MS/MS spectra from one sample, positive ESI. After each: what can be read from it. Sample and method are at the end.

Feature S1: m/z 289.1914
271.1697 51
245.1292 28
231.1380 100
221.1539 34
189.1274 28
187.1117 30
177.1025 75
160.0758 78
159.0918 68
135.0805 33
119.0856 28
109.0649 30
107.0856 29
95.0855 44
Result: Ion C17H25N2O2+, likely [M+H]+ of C17H24N2O2; structure open. This scan alone may not settle the call. (p = 0.86). RT = 8.0 min

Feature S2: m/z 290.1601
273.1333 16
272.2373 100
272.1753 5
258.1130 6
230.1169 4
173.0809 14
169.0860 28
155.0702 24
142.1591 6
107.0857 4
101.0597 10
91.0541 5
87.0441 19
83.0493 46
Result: Neutral losses: NH3 to 273.1333. Ion C13H24NO6+, likely [M+NH4]+ of C13H20O6; structure open. (p = 0.97). RT = 8.0 min.
Structure candidates for C13H20O6 [M+NH4]+, most likely first: 0.10 CC1CCC(=O)OC(C)CC(=O)OC(C)CC(=O)O1 (in silico); 0.09 CCC1CC(=O)OC(C)CC(=O)OC(C)CC(=O)O1; 0.81 not listed

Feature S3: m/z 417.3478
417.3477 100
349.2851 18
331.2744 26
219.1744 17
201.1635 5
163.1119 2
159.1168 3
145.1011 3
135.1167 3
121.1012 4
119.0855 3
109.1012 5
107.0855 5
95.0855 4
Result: Neutral losses: C5H8 to 349.2851. Candidate ion formulas, none certain: C26H45N2O2+ (100% of fragment height). The first would be C26H44N2O2 as [M+H]+. Under C26H45N2O2+: fragment formulas: 349.2851 C21H37N2O2+, 331.2744 C21H35N2O+. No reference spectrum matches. RT = 7.8 min

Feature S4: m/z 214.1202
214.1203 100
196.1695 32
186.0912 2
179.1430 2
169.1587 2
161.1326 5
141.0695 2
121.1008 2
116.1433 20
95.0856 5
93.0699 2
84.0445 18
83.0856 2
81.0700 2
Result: Composition C12H17NNaO+; not identified further. Another ion of the same compound would help confirm this. RT = 7.8 min

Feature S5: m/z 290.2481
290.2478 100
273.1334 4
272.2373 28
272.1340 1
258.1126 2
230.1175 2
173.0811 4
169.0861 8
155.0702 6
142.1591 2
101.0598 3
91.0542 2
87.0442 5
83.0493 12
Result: Neutral losses: H2O to 272.2373. [M+H]+ of C19H31NO; a weak lead is Preubetain B, CCCCCCCC1CC(O)C(Cc2ccccc2)N1C or something close to it. (p = 0.52). RT = 8.0 min.
Structure candidates for C19H31NO [M+H]+, most likely first: 0.37 Preubetain B, CCCCCCCC1CC(O)C(Cc2ccccc2)N1C; 0.63 not listed

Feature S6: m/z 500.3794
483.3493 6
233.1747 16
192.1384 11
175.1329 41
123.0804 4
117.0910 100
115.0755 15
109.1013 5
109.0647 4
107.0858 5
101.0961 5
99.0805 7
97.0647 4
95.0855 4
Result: [M+NH4]+ of C24H50O9, probably PPG (8), CC(O)COC(C)COC(C)COC(C)COC(C)COC(C)COC(C)COC(C)CO. Likely class: Organooxygen compounds. (p = 0.73). RT = 7.8 min.
Structure candidates for C24H50O9 [M+NH4]+, most likely first: 0.73 PPG (8), CC(O)COC(C)COC(C)COC(C)COC(C)COC(C)COC(C)COC(C)CO; 0.05 OCCCOCCCOCCCOCCCOCCCOCCCOCCCOCCCO; 0.04 CC(O)COC(C)COC(C)COC(C)COCC(C)OCC(C)OCC(C)OCC(C)O; 0.18 not listed

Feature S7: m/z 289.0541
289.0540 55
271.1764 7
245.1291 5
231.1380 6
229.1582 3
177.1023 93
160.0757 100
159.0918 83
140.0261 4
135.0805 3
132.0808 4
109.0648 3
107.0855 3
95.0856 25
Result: No formula scored well. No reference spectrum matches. RT = 7.9 min

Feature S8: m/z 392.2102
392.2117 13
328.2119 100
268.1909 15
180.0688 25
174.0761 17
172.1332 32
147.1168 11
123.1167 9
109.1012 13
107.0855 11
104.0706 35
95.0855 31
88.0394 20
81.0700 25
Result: Ion C18H34NO6S+, likely [M+H]+ of C18H33NO6S; structure open. This scan alone may not settle the call. (p = 0.72). RT = 7.8 min

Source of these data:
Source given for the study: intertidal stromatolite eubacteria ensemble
MS platform: Q Exactive
Preparation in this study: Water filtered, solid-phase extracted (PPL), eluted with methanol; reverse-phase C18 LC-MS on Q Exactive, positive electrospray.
Material: pool water (dissolved organic matter)
Site: S6
Setting: stromatolite barrage pool
Method: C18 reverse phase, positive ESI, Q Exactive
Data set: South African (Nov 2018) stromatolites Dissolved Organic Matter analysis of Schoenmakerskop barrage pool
